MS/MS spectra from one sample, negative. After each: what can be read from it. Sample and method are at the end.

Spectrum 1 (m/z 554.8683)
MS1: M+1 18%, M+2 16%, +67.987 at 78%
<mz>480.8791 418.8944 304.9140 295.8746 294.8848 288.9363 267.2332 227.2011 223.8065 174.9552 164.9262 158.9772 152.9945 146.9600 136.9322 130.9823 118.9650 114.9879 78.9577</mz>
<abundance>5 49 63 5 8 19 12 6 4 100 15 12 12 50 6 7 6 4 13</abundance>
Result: Reads as inorganic or metal-containing ion. (p = 0.80). Elutes at 11.6 min. Collision energy 40.

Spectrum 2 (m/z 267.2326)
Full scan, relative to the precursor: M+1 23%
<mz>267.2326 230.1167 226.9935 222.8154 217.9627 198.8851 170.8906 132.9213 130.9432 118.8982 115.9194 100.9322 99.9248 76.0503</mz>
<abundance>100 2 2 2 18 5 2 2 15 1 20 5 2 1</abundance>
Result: Tentative composition C17H31O2-. This scan alone may not settle the call. Elutes at 11.6 min. Collision energy 40.

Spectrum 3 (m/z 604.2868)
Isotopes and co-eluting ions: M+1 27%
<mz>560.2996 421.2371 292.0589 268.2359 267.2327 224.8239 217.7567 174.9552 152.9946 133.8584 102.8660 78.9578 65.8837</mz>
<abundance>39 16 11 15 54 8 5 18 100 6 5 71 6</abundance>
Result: Tentative composition C28H47NO11P-. Elutes at 11.6 min. Collision energy 40.
Fragment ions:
m/z 78.9578 O3P-
m/z 152.9946 C3H6O5P-
m/z 267.2327 C17H31O2-
m/z 560.2996 C27H47NO9P- (loss of CO2)

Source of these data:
Organism: Edwardsiella tarda
Acquired on: Agilent 6470A
Treatment: exogenous L-arginine
Medium: M9 minimal medium
Material: Bacterial cells
Strain: ATCC 15947
Time: 5 h
Sample metadata: sample source: Wild-type
Project: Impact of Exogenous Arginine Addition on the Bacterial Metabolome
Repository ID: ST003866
